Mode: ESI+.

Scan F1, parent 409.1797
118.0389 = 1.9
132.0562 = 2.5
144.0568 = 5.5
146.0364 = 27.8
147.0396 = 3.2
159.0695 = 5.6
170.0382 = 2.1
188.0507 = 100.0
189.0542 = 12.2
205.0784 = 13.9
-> Formula: undetermined. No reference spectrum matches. Elutes at 1.0 min.

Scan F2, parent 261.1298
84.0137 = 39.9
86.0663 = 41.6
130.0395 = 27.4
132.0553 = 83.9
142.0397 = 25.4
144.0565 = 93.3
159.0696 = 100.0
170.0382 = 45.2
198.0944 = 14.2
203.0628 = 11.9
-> Formula: undetermined. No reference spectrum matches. Elutes at 1.1 min.

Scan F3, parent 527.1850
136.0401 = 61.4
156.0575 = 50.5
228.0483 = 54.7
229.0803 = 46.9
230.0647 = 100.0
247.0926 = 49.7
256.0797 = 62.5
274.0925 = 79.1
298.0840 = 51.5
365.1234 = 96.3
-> Formula: undetermined. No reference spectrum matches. Elutes at 1.1 min.

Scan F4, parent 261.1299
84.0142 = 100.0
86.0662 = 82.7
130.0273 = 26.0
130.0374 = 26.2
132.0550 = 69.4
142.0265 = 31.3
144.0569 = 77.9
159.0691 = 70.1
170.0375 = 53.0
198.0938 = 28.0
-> Formula: undetermined. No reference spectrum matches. Elutes at 1.2 min.

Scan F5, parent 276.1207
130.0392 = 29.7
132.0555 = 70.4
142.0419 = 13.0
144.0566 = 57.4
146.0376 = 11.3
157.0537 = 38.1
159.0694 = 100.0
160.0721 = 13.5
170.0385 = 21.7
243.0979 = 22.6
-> Low-mass fragments fit 132.0555 C7H6N3+, 130.0392 C7H4N3+. Formula: undetermined. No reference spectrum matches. Elutes at 1.2 min.

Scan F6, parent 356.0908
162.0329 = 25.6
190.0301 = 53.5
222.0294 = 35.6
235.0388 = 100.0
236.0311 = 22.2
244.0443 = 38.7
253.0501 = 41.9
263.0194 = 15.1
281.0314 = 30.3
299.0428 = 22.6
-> Reads as calcium adduct ion (CaC16H21O5Na+). Elutes at 1.3 min.

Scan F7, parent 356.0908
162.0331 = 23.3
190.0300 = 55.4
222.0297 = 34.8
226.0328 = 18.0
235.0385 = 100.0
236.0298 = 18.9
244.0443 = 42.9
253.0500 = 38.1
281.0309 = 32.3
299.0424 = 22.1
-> Reads as calcium adduct ion (CaC16H21O5Na+). Elutes at 1.3 min.

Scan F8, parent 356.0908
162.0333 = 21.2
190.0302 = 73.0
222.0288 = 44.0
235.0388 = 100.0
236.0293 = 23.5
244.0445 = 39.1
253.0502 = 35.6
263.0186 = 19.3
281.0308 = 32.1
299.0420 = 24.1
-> Reads as calcium adduct ion (CaC16H21O5Na+). Elutes at 1.3 min.

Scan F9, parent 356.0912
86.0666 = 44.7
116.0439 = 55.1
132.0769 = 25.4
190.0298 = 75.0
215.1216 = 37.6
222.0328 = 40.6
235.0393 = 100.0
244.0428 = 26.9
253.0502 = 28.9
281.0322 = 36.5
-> Reads as calcium adduct ion (CaC16H21O5Na+). Elutes at 1.3 min.

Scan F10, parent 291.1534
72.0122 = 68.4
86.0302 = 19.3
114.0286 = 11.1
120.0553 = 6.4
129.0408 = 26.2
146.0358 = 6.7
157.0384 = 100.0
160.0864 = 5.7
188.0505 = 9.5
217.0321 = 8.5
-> Low-mass fragments fit 120.0553 C6H6N3+. Formula: undetermined. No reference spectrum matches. Elutes at 1.6 min.

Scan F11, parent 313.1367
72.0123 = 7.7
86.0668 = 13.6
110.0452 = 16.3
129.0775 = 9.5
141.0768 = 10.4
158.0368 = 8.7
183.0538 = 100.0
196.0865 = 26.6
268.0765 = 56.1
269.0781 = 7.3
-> Low-mass fragments fit 141.0768 C5H9N4O+. Formula: undetermined. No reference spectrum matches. Elutes at 1.7 min.

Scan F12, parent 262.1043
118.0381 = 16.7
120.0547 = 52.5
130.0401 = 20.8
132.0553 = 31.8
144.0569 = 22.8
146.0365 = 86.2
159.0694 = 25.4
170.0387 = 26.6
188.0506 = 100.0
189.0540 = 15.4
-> Best ion formula, uncertain: C10H12N7O2+. This scan alone may not settle the call. Elutes at 1.7 min.

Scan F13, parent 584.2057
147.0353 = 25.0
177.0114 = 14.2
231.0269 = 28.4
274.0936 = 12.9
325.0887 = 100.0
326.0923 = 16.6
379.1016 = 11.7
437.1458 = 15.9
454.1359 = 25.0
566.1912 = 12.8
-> Candidate ion formulas, none certain: C27H35N3NaO8S+ (100% of fragment height). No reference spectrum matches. Elutes at 1.8 min.

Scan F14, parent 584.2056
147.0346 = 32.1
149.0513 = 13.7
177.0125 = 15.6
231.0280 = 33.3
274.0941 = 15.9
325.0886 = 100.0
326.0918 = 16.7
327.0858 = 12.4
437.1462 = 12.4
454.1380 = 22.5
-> Candidate ion formulas, none certain: C27H35N3NaO8S+ (100% of fragment height). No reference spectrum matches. Elutes at 1.8 min.

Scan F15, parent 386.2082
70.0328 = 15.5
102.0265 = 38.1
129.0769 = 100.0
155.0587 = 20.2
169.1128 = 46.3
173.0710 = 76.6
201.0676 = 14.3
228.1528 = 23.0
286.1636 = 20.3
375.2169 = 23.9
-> Formula: undetermined. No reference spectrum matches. Elutes at 2.1 min.

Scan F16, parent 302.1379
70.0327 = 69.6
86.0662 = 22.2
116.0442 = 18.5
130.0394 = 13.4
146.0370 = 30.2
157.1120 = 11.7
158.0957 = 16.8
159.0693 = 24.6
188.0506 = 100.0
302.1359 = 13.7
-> Low-mass fragments fit 158.0957 C11H12N+, 130.0394 C7H4N3+. Formula: undetermined. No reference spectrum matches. Elutes at 2.1 min.

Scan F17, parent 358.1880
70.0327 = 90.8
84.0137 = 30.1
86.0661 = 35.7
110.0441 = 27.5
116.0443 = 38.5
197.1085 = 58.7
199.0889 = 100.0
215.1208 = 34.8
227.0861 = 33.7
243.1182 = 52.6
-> Formula: undetermined. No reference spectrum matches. Elutes at 2.2 min.

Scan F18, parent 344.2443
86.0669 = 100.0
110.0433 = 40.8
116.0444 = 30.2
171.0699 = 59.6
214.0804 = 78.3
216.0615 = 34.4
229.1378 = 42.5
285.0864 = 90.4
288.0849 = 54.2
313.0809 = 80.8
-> Formula: undetermined. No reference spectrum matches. Elutes at 2.9 min.

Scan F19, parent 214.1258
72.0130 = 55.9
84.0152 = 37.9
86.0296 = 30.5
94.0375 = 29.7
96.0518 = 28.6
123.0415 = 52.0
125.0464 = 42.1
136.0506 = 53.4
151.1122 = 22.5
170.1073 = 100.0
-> Low-mass fragments fit 151.1122 C10H15O+. Formula: undetermined. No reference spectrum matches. Elutes at 3.0 min.

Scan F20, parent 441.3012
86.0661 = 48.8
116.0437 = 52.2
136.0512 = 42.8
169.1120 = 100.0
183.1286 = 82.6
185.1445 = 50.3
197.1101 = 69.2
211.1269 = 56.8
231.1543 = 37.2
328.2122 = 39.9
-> Formula: undetermined. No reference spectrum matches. Elutes at 3.1 min.

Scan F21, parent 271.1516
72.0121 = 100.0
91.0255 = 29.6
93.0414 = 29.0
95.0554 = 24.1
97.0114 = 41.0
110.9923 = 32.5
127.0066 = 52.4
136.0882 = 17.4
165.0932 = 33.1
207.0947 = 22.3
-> Formula: undetermined. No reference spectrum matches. Elutes at 3.3 min.

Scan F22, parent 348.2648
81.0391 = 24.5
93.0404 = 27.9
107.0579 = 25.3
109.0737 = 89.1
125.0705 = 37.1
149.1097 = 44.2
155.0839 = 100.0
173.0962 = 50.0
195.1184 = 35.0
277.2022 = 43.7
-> Formula: undetermined. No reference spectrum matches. Elutes at 3.8 min.

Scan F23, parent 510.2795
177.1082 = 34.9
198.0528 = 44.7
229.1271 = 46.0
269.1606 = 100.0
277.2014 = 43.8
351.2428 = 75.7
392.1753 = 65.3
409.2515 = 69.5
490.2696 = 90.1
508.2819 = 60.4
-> Formula: undetermined. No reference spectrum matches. Elutes at 3.9 min.

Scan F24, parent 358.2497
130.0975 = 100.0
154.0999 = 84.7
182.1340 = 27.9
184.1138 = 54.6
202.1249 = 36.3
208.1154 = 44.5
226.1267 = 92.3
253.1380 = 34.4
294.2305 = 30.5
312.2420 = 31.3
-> Losses from the precursor: CH2O2 to 312.2420. Formula: undetermined. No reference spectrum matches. Elutes at 3.9 min.

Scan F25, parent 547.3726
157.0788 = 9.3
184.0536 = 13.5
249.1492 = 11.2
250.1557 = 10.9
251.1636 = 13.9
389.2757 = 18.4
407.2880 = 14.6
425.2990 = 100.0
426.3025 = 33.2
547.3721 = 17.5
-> Formula: undetermined. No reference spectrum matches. Elutes at 4.0 min.

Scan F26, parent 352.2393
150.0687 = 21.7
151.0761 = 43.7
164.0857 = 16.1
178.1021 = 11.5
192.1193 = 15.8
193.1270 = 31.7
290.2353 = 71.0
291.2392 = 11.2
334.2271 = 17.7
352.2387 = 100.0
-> Losses from the precursor: H2O to 334.2271. Low-mass fragments fit 151.0761 C9H11O2+. Formula: undetermined. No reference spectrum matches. Elutes at 4.0 min.

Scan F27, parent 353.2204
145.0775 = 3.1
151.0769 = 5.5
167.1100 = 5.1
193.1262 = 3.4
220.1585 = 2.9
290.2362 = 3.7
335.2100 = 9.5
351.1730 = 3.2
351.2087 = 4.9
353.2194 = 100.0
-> Best ion formula, uncertain: C20H30N2NaO2+. This scan alone may not settle the call. Elutes at 4.1 min.

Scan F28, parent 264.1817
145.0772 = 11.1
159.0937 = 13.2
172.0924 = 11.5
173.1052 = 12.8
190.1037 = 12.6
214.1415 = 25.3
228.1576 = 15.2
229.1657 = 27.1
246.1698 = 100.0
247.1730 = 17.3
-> Losses from the precursor: H2O to 246.1698. Candidate ion formulas, none certain: C12H26NO5+ (19% of fragment height). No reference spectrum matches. Elutes at 4.1 min.

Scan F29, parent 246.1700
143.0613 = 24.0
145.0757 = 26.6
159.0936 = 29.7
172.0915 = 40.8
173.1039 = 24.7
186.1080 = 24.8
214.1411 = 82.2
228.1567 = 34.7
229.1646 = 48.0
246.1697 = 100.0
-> Low-mass fragments fit 145.0757 C9H9N2+. Formula: undetermined. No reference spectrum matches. Elutes at 4.1 min.

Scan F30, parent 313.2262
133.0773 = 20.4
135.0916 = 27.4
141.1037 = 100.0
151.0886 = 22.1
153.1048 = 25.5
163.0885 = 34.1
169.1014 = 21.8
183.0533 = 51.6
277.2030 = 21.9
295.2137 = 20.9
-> Low-mass fragments fit 169.1014 C13H13+, 135.0916 C8H11N2+. Formula: undetermined. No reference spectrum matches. Elutes at 4.1 min.

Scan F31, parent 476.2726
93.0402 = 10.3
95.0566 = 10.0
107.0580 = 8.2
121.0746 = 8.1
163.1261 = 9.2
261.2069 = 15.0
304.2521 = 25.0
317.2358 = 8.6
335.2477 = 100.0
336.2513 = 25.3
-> Formula: undetermined. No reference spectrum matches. Elutes at 4.1 min.

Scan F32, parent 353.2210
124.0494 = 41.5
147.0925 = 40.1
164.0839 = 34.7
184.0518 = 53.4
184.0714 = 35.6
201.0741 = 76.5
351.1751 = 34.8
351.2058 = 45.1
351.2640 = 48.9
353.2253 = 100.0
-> Formula: undetermined. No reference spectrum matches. Elutes at 4.2 min.

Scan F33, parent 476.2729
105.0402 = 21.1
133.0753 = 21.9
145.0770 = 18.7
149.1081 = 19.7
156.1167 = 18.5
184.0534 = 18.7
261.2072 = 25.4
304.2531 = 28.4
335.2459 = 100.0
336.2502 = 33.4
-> Low-mass fragments fit 133.0753 C8H9N2+. Formula: undetermined. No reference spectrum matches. Elutes at 4.2 min.

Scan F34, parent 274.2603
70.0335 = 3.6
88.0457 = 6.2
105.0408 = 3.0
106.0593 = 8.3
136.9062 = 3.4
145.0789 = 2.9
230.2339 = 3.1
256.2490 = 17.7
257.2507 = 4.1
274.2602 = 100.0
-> Losses from the precursor: H2O to 256.2490. Formula: undetermined. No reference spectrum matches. Elutes at 4.2 min.

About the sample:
Source: Clitocybe dilatata
MS platform: impact HD
Setting: wild collected, mushroom festival, rural
Extract: methanol
Material: mushroom fruiting body tissue
Data set: Mount Pisgah Mushrooms 2019 Samples
